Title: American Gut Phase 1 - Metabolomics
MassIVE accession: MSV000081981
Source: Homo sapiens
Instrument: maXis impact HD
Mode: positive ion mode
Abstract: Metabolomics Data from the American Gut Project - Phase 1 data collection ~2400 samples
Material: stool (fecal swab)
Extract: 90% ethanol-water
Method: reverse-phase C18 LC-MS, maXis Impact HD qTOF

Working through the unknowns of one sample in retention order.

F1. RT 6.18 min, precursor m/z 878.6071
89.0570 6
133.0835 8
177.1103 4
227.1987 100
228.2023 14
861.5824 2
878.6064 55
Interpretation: Best ion formula, uncertain: C42H88NO17+. This ion alone may not settle the call.

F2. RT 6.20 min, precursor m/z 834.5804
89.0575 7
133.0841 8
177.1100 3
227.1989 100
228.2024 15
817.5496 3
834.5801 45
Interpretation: [M+NH4]+ of C40H80O16; probably CCCCCCCCCCCC(=O)OCCOCCOCCOCCOCCOCCOCCOCCOCCOCCOCCOCCOCCOCCO or a near isomer. Likely class: Fatty Acyls.
Assigned peaks: 227.1989 C14H27O2+; 834.5801 C40H84NO16+ precursor
Ranked candidates for C40H80O16 [M+NH4]+: CCCCCCCCCCCC(=O)OCCOCCOCCOCCOCCOCCOCCOCCOCCOCCOCCOCCOCCOCCO 0.76; not listed 0.24

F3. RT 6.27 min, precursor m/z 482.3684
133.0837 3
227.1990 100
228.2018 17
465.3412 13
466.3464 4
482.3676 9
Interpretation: [M+NH4]+ of C24H48O8; probably CCCCCCCCCCCC(=O)OCCOCCOCCOCCOCCOCCO or a near isomer. Likely class: Fatty Acyls.
Assigned peaks: 227.1990 C14H27O2+; 465.3412 C24H49O8+ (loss of NH3); 482.3676 C24H52NO8+ precursor
Ranked candidates for C24H48O8 [M+NH4]+: CCCCCCCCCCCC(=O)OCCOCCOCCOCCOCCOCCO 0.77; not listed 0.23

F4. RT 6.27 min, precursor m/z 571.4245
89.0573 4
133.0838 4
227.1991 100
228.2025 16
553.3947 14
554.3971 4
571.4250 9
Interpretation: Candidate ion formulas, none certain: C33H55N4O4+, score 0.09.

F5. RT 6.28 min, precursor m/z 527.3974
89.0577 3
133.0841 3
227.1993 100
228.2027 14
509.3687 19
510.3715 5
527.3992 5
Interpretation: Candidate ion formulas, none certain: C31H51N4O3+, score 0.10.

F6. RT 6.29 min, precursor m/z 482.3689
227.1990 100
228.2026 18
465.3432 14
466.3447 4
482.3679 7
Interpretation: [M+NH4]+ of C24H48O8; probably CCCCCCCCCCCC(=O)OCCOCCOCCOCCOCCOCCO or a near isomer. Likely class: Fatty Acyls.
Assigned peaks: 227.1990 C14H27O2+; 465.3432 C24H49O8+ (loss of NH3); 482.3679 C24H52NO8+ precursor
Ranked candidates for C24H48O8 [M+NH4]+: CCCCCCCCCCCC(=O)OCCOCCOCCOCCOCCOCCO 0.77; not listed 0.23

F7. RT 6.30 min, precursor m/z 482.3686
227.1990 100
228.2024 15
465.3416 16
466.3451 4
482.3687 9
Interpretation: [M+NH4]+ of C24H48O8; probably CCCCCCCCCCCC(=O)OCCOCCOCCOCCOCCOCCO or a near isomer. Likely class: Fatty Acyls.
Assigned peaks: 227.1990 C14H27O2+; 465.3416 C24H49O8+ (loss of NH3); 482.3687 C24H52NO8+ precursor
Ranked candidates for C24H48O8 [M+NH4]+: CCCCCCCCCCCC(=O)OCCOCCOCCOCCOCCOCCO 0.77; not listed 0.23

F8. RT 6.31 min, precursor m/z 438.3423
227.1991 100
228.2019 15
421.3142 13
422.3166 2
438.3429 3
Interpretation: [M+NH4]+ of C22H44O7; probably CCCCCCCCCCCC(=O)OCCOCCOCCOCCOCCO or a near isomer. Likely class: Fatty Acyls.
Assigned peaks: 227.1991 C14H27O2+; 421.3142 C22H45O7+ (loss of NH3); 438.3429 C22H48NO7+ precursor
Ranked candidates for C22H44O7 [M+NH4]+: CCCCCCCCCCCC(=O)OCCOCCOCCOCCOCCO 0.75; not listed 0.25

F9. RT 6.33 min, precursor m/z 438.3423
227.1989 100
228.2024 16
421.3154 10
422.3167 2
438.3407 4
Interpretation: [M+NH4]+ of C22H44O7; probably CCCCCCCCCCCC(=O)OCCOCCOCCOCCOCCO or a near isomer. Likely class: Fatty Acyls.
Assigned peaks: 227.1989 C14H27O2+; 421.3154 C22H45O7+ (loss of NH3); 438.3407 C22H48NO7+ precursor
Ranked candidates for C22H44O7 [M+NH4]+: CCCCCCCCCCCC(=O)OCCOCCOCCOCCOCCO 0.75; not listed 0.25

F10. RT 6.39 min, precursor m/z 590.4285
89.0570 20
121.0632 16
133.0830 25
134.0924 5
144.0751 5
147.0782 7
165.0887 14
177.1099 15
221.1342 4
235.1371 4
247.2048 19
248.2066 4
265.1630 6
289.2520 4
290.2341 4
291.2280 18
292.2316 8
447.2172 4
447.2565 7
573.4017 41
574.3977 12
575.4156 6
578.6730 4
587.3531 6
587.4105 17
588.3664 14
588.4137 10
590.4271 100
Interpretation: Ion formula C31H60NO9+; adduct and structure open. This scan alone may not settle the call.

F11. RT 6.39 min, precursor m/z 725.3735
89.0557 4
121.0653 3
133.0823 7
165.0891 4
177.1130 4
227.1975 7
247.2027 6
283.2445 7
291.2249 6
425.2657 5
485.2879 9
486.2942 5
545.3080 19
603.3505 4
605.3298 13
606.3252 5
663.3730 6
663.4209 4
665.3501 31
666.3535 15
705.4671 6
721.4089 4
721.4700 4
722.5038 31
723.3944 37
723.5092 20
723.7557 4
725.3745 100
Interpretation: Best ion formula, uncertain: C35H58NaO14+. This scan alone may not settle the call.

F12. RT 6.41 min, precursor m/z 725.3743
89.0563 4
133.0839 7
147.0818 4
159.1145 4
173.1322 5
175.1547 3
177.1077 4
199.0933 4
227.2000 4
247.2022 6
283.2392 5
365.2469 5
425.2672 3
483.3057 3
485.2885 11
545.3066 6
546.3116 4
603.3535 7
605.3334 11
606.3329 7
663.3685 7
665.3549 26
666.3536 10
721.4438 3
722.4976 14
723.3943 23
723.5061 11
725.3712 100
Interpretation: Best ion formula, uncertain: C35H58NaO14+. This scan alone may not settle the call.
Assigned peaks: 173.1322 C13H17+; 199.0933 C8H16NaO4+; 227.2000 C14H27O2+; 247.2022 C15H28NaO+; 365.2469 C25H33O2+; 425.2672 C25H38NaO4+; 483.3057 C28H44NaO5+; 485.2885 C27H42NaO6+; 545.3066 C29H46NaO8+; 603.3535 C34H51O9+; 605.3334 C33H49O10+; 606.3329 C31H51NaO10+•; 663.3685 C34H56NaO11+ (loss of CH2O3); 665.3549 C35H53O12+ (loss of H5NaO2); 666.3536 C33H55NaO12+•; 725.3712 C35H58NaO14+ precursor

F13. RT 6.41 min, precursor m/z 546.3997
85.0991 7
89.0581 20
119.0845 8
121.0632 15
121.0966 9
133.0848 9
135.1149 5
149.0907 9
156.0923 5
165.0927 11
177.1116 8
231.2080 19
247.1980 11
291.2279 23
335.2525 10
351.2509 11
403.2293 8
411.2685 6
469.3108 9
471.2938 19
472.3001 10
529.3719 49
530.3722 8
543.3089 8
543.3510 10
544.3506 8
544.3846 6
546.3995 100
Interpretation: Ion C29H56NO8+, likely [M+NH4]+ of C29H52O8; structure open.

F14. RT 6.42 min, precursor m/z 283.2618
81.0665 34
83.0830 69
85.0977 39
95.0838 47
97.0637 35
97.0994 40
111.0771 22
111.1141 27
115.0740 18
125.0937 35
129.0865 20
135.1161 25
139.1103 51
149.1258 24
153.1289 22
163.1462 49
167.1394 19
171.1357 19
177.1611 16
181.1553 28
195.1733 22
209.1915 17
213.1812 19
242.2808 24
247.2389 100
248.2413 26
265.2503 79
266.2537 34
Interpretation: Best ion formula, uncertain: C18H35O2+. Some main peaks are unassigned, so the spectrum may be mixed.

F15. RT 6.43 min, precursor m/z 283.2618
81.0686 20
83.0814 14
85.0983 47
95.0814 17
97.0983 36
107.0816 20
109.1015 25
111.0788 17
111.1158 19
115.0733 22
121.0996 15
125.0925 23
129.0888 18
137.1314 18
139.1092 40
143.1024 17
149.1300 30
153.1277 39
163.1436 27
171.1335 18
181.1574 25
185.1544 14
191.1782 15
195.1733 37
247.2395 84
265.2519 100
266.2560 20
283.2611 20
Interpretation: Ion formula C18H35O2+; adduct and structure open. This scan alone may not settle the call.

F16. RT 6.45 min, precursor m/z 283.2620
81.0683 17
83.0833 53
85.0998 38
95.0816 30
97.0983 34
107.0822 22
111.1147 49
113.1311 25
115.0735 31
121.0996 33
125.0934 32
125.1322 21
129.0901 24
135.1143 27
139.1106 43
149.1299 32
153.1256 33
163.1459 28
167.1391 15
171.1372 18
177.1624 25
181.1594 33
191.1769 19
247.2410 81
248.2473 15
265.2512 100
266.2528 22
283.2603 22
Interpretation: Ion C18H35O2+, likely [M+H]+ of C18H34O2; structure open. Some main peaks are unassigned, so the spectrum may be mixed.

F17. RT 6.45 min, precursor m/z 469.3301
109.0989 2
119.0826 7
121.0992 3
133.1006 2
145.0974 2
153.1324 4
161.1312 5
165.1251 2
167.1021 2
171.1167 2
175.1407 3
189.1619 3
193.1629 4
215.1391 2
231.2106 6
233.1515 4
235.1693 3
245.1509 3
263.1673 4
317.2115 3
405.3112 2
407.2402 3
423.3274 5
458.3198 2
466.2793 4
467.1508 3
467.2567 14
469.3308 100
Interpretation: Best ion formula, uncertain: C30H45O4+.

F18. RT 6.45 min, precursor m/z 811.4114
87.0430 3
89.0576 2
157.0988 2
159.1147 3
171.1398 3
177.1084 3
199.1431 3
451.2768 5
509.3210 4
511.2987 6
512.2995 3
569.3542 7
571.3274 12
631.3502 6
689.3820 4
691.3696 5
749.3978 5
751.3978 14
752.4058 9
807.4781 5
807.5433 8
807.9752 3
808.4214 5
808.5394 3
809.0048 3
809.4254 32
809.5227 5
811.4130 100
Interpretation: Best ion formula, uncertain: C41H63O16+. This scan alone may not settle the call.

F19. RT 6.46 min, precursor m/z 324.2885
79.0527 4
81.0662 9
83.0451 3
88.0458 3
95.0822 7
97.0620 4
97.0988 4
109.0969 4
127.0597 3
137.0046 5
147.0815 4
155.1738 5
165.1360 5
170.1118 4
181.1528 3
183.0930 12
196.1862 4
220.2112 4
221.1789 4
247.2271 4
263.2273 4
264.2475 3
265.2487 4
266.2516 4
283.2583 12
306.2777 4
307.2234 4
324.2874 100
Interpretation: Best ion formula, uncertain: C20H38NO2+.
